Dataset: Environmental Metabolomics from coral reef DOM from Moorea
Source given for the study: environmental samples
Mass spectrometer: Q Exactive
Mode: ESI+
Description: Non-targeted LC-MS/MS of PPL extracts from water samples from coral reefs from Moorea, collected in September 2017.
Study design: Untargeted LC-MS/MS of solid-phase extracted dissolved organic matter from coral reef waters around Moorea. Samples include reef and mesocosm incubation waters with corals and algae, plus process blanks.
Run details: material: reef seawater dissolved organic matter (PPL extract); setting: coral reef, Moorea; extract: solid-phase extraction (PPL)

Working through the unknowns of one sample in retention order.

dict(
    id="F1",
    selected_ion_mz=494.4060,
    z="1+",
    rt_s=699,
    data=[(445.3333, 3), (267.1443, 16, "C11H23O7+"), (265.7527, 3), (161.0809, 4, "C7H13O4+"), (159.1172, 4), (138.0918, 5), (135.1172, 4, "C10H15+"), (133.0862, 10), (117.0548, 100, "C5H9O3+"), (109.1013, 5, "C8H13+"), (103.0390, 4, "C4H7O3+"), (101.0598, 12, "C5H9O2+"), (95.0855, 12, "C7H11+"), (91.0545, 3), (89.0599, 12), (85.1013, 10, "C6H13+"), (83.0856, 4), (81.0700, 10, "C6H9+")]
)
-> Tentatively CCCCCCCCCCCCCCCOCCOCCOCCOCCOCC(=O)OC or a related isomer (C26H52O7, [M+NH4]+). Class: Carboxylic acids and derivatives. Confidence 0.66.
Possible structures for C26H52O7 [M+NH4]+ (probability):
- CCCCCCCCCCCCCCCOCCOCCOCCOCCOCC(=O)OC (0.66)
- something else (0.34)

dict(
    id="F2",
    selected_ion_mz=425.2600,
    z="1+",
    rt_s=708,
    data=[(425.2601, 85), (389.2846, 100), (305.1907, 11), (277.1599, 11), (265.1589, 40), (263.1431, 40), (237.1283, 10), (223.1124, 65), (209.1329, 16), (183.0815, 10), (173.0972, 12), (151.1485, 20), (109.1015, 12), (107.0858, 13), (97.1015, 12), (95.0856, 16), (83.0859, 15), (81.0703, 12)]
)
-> Small ions: 151.1485 C11H19+, 109.1015 C8H13+, 107.0858 C8H11+, 97.1015 C7H13+, 95.0856 C7H11+, 83.0859 C6H11+, 81.0703 C6H9+. No formula scored well. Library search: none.

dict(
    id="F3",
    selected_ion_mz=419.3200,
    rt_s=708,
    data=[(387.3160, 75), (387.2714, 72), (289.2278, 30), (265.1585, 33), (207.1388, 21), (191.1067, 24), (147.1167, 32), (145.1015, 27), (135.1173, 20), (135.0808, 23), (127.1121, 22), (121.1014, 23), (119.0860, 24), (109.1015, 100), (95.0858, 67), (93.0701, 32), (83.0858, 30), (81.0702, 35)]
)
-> Small ions: 147.1167 C11H15+, 145.1015 C11H13+, 135.1173 C10H15+, 135.0808 C9H11O+, 127.1121 C8H15O+, 121.1014 C9H13+, 119.0860 C9H11+, 109.1015 C8H13+, 95.0858 C7H11+, 93.0701 C7H9+, 83.0858 C6H11+, 81.0702 C6H9+. No formula scored well. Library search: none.

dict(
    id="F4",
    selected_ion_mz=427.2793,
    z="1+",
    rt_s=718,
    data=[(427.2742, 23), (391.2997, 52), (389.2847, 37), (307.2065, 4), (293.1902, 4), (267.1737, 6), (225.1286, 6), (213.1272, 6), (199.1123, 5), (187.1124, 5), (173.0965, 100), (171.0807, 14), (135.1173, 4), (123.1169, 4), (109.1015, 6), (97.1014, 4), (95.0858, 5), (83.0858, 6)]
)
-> Small ions: 109.1015 C8H13+, 83.0858 C6H11+. No formula scored well. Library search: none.

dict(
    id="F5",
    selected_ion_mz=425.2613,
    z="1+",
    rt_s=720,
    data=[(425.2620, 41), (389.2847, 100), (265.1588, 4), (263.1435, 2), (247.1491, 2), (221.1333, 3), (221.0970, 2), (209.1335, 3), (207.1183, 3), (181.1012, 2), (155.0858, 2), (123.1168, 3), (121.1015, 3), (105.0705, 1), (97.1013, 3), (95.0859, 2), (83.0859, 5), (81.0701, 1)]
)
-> Losses from the precursor: HCl to 389.2847. Small ions: 83.0859 C6H11+. No formula scored well. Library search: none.

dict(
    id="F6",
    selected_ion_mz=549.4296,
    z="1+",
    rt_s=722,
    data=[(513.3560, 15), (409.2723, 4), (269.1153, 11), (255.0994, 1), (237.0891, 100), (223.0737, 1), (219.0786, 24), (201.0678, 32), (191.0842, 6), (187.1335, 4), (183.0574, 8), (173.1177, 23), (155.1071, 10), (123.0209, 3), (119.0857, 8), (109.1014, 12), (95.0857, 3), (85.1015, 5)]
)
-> Small ions: 173.1177 C9H17O3+, 155.1071 C9H15O2+, 119.0857 C9H11+, 109.1014 C8H13+, 85.1015 C6H13+. Tentative formulas, best first: C30H62O6P+ 0.26; C35H58NaO3+ 0.09. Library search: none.

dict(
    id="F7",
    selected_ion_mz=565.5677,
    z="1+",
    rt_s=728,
    data=[(565.5657, 12, "C36H73N2O2+ (precursor)"), (327.3374, 20, "C20H43N2O+"), (310.3106, 100, "C20H40NO+"), (309.3264, 29, "C20H41N2+"), (299.3058, 20, "C18H39N2O+"), (282.2794, 98, "C18H36NO+"), (281.2953, 31, "C18H37N2+")]
)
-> [M+H]+ of C36H72N2O2; probably N-[2-(hexadecanoylamino)ethyl]octadecanamide, CCCCCCCCCCCCCCCCCC(=O)NCCNC(=O)CCCCCCCCCCCCCCC or a near isomer. Class: Fatty Acyls. Confidence 0.73.
Possible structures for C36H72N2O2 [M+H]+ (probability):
- N-[2-(hexadecanoylamino)ethyl]octadecanamide, CCCCCCCCCCCCCCCCCC(=O)NCCNC(=O)CCCCCCCCCCCCCCC (0.73)
- something else (0.27)

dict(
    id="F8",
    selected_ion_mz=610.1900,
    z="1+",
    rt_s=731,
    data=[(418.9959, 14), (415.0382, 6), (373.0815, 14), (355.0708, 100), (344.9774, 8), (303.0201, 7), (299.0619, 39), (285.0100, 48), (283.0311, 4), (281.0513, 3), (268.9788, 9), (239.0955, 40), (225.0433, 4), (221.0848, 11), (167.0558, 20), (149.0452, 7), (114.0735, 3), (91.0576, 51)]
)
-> Likely siloxane background ion. Confidence 0.95.

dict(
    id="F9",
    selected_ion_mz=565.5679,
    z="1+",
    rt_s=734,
    data=[(565.5673, 14, "C36H73N2O2+ (precursor)"), (547.5583, 1), (327.3375, 19, "C20H43N2O+"), (310.3105, 100, "C20H40NO+"), (309.3265, 33, "C20H41N2+"), (299.3058, 23, "C18H39N2O+"), (282.2793, 99, "C18H36NO+"), (281.2954, 31, "C18H37N2+")]
)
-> [M+H]+ of C36H72N2O2; probably N-[2-(hexadecanoylamino)ethyl]octadecanamide, CCCCCCCCCCCCCCCCCC(=O)NCCNC(=O)CCCCCCCCCCCCCCC or a near isomer. Class: Fatty Acyls. Confidence 0.73.
Possible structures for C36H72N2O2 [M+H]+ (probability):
- N-[2-(hexadecanoylamino)ethyl]octadecanamide, CCCCCCCCCCCCCCCCCC(=O)NCCNC(=O)CCCCCCCCCCCCCCC (0.73)
- something else (0.27)

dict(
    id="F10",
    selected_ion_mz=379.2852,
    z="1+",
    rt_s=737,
    data=[(379.2836, 100, "C23H39O4+ (precursor)"), (347.2587, 11, "C22H35O3+"), (158.9649, 1), (135.1165, 1, "C10H15+"), (109.1009, 2, "C8H13+"), (107.9670, 1), (81.0699, 1, "C6H9+")]
)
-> Ion formula probably C23H39O4+. Confidence 0.77.
Possible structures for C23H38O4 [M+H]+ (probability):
- COC1(OC)CCC2(C)C(CCC3C2CCC2(C)C(OC(C)=O)CCC32)C1 (0.10)
- CC=CCCCCC1C(=O)CCC1C=CCC(C)(CCOC)COC(C)=O (0.04)
- COC1(OC)CCC2(C)C(CCC3C2CCC2(C)C3CCC23OCCO3)C1 (0.03)
- something else (0.83)

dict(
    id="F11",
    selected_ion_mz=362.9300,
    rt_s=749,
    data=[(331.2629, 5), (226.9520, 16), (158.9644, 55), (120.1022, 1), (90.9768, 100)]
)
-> Reads as salt cluster ion (C2H9O10SNa6+). Confidence 0.97.

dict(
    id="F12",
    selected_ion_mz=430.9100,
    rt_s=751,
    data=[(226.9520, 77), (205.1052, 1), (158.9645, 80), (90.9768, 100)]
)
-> Likely inorganic or metal-containing ion. Confidence 0.80.

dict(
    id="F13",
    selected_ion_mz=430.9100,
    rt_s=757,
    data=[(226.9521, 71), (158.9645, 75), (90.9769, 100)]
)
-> Likely inorganic or metal-containing ion. Confidence 0.80.

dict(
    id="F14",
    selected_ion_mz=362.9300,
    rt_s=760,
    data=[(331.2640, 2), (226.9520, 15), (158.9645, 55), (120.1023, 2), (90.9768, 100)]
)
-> Reads as salt cluster ion (C2H9O10SNa6+). Confidence 0.97.

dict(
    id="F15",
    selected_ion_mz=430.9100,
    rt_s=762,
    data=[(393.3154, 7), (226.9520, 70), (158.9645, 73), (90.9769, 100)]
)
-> Likely inorganic or metal-containing ion. Confidence 0.80.
